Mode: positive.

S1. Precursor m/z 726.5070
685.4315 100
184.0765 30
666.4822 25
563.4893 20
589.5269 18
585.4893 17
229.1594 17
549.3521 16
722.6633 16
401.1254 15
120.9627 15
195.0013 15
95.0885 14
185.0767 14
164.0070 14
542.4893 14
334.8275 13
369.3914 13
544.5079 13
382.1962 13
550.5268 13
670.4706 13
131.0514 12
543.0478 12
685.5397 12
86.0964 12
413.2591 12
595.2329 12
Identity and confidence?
Ion formula probably C40H73NO8P+. RT = 8.9 min

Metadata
Species named by the depositors: Homo sapiens
Acquired on: maXis
Preparation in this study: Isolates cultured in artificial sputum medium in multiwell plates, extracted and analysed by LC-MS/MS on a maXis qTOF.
Material: culture
Medium: artificial sputum medium
Dataset: CF Strains ASM Media
